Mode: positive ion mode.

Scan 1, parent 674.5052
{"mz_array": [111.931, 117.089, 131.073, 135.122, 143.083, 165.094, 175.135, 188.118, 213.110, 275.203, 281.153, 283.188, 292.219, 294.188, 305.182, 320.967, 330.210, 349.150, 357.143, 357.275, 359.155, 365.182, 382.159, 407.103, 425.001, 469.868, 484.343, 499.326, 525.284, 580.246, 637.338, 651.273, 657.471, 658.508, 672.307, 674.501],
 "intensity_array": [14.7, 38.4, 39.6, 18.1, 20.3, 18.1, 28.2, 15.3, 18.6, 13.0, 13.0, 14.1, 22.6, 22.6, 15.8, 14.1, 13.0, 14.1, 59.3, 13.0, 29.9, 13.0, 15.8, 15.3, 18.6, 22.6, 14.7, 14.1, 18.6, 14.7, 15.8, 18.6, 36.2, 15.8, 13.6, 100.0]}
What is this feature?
Tentative composition C33H72NO12+. This scan alone may not settle the call. tR 5.4 min.

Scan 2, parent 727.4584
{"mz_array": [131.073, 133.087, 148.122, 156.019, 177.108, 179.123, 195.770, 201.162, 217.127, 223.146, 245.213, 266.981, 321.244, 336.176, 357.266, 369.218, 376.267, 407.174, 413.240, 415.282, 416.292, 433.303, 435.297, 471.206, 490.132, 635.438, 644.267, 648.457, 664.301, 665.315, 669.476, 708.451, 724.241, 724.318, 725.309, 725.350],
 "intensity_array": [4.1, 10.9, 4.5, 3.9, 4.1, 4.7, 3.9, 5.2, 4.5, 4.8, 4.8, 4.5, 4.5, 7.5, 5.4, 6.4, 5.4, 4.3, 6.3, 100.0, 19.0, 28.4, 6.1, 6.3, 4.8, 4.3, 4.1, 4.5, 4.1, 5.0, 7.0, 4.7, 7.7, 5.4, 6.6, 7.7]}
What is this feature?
Tentative composition C41H69NaO7P+. Another ion of the same compound would help confirm this. tR 5.4 min.
Assigned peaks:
223.146: C17H19+

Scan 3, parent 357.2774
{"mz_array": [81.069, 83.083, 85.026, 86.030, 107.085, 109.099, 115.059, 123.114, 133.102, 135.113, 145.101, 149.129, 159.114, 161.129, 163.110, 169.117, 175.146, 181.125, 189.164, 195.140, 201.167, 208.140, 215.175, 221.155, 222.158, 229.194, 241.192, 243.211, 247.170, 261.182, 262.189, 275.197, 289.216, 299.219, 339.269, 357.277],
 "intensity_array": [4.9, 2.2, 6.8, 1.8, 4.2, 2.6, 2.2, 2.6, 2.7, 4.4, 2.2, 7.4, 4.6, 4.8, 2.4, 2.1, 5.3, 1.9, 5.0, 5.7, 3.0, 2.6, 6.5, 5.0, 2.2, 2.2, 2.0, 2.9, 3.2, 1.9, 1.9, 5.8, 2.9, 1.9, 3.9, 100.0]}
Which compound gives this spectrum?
The ion is C24H37O2+. tR 5.4 min.

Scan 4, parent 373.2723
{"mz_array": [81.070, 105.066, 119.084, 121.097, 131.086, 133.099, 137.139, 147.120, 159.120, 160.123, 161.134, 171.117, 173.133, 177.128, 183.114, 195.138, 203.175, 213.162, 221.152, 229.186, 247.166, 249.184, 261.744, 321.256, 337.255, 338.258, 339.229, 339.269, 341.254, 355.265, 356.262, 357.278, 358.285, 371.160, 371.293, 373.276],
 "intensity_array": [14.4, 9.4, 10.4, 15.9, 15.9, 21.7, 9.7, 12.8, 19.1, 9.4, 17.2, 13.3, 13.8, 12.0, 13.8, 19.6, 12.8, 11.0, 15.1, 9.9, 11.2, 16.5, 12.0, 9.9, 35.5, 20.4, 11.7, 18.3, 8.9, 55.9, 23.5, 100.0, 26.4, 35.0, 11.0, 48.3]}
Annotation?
The ion is C24H37O3+. tR 5.5 min.

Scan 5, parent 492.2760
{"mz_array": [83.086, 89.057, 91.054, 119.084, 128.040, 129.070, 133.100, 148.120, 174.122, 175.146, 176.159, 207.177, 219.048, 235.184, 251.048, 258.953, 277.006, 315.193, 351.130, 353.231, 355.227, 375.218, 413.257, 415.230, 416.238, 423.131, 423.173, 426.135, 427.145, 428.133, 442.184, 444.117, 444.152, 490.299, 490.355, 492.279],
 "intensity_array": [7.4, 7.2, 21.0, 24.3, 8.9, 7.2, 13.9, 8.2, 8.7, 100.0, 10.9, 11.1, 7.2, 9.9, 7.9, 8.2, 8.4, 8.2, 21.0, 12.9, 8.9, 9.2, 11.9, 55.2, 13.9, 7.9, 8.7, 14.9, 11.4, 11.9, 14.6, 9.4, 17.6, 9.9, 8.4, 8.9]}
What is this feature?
C23H42NO10+; most likely C23H38O10 as [M+NH4]+. No structure assigned. This scan alone may not settle the call. tR 5.5 min.
Assigned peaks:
83.086: C6H11+
91.054: C7H7+
119.084: C9H11+
129.070: C10H9+
133.100: C10H13+
175.146: C13H19+
219.048: C8H11O7+
315.193: C20H27O3+ (C3H15NO7 lost)
353.231: C20H33O5+ (C3H9NO5 lost)
355.227: C16H35O8+ (C7H7NO2 lost)
415.230: C21H35O8+ (C2H7NO2 lost)
492.279: precursor

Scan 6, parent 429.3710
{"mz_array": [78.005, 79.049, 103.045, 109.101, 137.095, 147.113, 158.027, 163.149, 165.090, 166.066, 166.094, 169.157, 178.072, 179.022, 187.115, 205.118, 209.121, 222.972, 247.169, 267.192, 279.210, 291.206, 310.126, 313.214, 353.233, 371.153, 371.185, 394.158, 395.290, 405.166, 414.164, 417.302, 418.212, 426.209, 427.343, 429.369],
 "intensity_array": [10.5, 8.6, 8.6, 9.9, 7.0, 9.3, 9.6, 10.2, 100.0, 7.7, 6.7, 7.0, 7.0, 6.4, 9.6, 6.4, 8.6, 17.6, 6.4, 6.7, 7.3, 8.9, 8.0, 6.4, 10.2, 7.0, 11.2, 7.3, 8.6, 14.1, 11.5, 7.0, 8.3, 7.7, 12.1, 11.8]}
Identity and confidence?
Tentative composition C29H49O2+. tR 5.5 min.
Assigned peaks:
109.101: C8H13+
137.095: C9H13O+
165.090: C10H13O2+
169.157: C11H21O+
247.169: C16H23O2+ (C13H26 lost)
429.369: precursor

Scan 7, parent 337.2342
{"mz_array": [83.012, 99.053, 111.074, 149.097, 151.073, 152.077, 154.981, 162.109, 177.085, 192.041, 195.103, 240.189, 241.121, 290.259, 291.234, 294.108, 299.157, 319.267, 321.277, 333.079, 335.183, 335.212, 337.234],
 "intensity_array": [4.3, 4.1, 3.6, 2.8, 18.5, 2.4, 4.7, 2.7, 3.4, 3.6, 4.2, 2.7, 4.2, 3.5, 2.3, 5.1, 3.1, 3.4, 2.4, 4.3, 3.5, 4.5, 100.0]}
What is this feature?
Tentative composition C20H33O4+. This scan alone may not settle the call. tR 5.6 min.

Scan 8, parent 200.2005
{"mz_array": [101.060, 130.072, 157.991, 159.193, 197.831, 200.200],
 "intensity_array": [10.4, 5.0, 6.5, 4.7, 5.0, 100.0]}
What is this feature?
Tentative composition C12H26NO+. tR 5.6 min.

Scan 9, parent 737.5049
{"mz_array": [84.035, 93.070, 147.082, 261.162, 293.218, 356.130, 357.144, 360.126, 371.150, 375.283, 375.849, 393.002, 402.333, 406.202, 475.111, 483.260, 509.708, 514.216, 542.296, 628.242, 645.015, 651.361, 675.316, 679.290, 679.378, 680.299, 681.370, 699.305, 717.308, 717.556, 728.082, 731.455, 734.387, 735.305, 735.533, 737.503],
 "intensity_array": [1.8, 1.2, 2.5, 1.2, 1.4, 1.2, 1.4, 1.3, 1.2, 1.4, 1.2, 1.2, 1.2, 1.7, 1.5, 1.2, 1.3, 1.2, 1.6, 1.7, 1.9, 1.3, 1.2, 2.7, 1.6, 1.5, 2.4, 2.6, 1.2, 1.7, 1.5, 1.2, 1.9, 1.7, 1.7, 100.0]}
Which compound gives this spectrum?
Tentative composition C36H74NaO13+. Another ion of the same compound would help confirm this. tR 5.6 min.

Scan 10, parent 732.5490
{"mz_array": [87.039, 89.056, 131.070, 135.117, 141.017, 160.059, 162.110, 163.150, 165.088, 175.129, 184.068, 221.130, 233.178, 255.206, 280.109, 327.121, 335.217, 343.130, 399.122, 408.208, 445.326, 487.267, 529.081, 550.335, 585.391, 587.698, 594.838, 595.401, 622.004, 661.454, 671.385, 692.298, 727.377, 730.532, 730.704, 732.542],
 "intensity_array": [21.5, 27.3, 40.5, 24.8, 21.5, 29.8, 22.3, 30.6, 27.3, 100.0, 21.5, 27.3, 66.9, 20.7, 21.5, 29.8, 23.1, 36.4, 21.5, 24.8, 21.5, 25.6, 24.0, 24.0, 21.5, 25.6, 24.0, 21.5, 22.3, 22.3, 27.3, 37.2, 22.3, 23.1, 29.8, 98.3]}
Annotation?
Tentative composition C36H78NO13+. This scan alone may not settle the call. Much of the strong signal is not assigned to this ion. tR 5.6 min.

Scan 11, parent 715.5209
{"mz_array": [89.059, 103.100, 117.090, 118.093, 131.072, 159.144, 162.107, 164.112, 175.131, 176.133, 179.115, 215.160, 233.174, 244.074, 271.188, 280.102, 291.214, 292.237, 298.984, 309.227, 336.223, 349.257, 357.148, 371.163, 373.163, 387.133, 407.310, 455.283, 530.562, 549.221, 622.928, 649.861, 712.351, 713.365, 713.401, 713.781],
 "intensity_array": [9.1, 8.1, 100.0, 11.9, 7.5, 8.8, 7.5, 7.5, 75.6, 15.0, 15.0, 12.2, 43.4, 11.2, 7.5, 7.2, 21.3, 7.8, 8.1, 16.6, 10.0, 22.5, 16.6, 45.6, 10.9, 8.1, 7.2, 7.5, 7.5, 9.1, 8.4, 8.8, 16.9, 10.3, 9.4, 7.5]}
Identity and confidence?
[M+H]+ of C36H74O13, probably PPG (12), CC(O)COC(C)COC(C)COC(C)COC(C)COC(C)COC(C)COC(C)COC(C)COC(C)COC(C)COC(C)CO. Class: Organooxygen compounds. tR 5.6 min.
Assigned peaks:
89.059: C4H9O2+ (piece *COC(C)CO)
117.090: C6H13O2+
175.131: C9H19O3+
233.174: C12H25O4+
271.188: C15H27O4+
291.214: C15H31O5+
309.227: C15H33O6+
349.257: C18H37O6+
455.283: C21H43O10+
Ranked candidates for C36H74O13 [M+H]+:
0.85 PPG (12), CC(O)COC(C)COC(C)COC(C)COC(C)COC(C)COC(C)COC(C)COC(C)COC(C)COC(C)COC(C)CO
0.15 other

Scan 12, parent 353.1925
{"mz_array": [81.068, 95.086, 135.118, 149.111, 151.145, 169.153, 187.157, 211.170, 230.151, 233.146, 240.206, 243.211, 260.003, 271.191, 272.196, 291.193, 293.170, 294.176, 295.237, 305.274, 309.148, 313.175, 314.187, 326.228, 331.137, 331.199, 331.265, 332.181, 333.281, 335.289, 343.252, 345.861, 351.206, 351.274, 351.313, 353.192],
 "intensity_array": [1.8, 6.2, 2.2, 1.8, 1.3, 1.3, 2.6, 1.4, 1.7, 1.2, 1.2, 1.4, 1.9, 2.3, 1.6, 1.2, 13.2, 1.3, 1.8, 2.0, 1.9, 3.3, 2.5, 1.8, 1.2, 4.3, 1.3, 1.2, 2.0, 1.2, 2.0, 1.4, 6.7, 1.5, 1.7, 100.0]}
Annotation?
The ion is C17H30NaO6+. This scan alone may not settle the call. tR 5.6 min.

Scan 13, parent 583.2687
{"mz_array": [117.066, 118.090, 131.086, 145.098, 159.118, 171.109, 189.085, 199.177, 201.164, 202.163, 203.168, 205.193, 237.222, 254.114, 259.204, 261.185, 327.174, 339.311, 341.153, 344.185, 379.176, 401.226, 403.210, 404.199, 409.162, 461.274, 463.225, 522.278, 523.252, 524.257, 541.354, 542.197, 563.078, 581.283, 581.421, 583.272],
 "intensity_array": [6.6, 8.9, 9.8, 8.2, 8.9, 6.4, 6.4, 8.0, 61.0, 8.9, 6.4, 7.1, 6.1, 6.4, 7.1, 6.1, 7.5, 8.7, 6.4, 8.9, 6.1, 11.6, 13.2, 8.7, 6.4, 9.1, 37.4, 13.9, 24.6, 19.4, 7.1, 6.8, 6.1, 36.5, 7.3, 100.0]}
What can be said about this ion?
Tentative composition C27H44NaO12+. This scan alone may not settle the call. tR 5.6 min.
Assigned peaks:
131.086: C10H11+
189.085: C10H14NaO2+
201.164: C15H21+
259.204: C18H27O+
261.185: C17H25O2+
327.174: C15H28NaO6+
403.210: C16H35O11+ (C11H9NaO lost)
409.162: C15H30NaO11+ (C12H14O lost)
461.274: C23H41O9+ (C4H3NaO3 lost)
523.252: C27H39O10+ (H5NaO2 lost)
583.272: precursor

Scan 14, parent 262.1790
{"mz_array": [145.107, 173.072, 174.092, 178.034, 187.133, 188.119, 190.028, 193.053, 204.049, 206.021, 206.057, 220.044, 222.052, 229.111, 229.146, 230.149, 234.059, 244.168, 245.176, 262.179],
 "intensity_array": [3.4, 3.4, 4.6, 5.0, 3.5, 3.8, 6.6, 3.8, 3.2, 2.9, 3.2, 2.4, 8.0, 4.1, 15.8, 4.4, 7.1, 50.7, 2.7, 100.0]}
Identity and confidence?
Tentative composition C16H24NO2+. tR 5.7 min.
Assigned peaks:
174.092: C11H12NO+ (C5H12O lost)
244.168: C16H22NO+ (H2O lost)
262.179: precursor

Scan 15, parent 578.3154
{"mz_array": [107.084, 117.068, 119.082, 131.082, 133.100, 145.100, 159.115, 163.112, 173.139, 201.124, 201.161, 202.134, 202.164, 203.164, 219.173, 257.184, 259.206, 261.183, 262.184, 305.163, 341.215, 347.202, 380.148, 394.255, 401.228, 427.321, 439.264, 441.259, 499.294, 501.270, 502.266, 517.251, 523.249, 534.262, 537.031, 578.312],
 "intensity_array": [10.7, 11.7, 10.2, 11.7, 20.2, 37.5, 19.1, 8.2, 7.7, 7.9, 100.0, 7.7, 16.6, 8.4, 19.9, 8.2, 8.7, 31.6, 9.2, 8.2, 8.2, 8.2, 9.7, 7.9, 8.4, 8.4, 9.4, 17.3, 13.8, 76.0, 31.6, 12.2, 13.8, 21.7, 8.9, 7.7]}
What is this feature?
Tentative composition C27H48NO12+. tR 5.7 min.
Assigned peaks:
107.084: C8H11+
117.068: C9H9+
133.100: C10H13+
145.100: C11H13+
159.115: C12H15+
163.112: C11H15O+
201.124: C14H17O+
201.161: C15H21+
219.173: C15H23O+
259.206: C18H27O+
261.183: C17H25O2+
341.215: C15H33O8+
347.202: C17H31O7+
380.148: C15H26NO10+ (C12H22O2 lost)
394.255: C22H36NO5+ (C5H12O7 lost)
401.228: C24H33O5+ (C3H15NO7 lost)
439.264: C24H39O7+ (C3H9NO5 lost)
501.270: C25H41O10+ (C2H7NO2 lost)
578.312: precursor

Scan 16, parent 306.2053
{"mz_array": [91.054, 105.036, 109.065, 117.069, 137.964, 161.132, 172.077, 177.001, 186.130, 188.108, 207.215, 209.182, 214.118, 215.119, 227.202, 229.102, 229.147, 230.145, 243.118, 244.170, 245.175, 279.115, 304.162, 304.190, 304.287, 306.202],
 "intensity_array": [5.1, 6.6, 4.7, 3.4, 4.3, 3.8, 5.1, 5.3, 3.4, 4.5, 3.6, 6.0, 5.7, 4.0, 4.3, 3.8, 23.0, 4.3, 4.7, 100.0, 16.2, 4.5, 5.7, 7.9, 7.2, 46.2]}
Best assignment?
C18H28NO3+; most likely C18H27NO3 as [M+H]+. No structure assigned. This scan alone may not settle the call. tR 5.7 min.
Assigned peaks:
91.054: C7H7+
109.065: C7H9O+ (C11H19NO2 lost)
244.170: C16H22NO+ (C2H6O2 lost)
306.202: precursor
Ranked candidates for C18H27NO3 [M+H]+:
0.42 Droxypropine, CCC(=O)C1(c2ccccc2)CCN(CCOCCO)CC1
0.58 other

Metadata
Organism or sample type: Homo sapiens
MS platform: maXis
Study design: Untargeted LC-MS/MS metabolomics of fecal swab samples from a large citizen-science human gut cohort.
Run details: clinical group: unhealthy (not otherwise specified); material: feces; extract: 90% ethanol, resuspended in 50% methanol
Title: AmericanGut3K dataset
Tags: Fecal
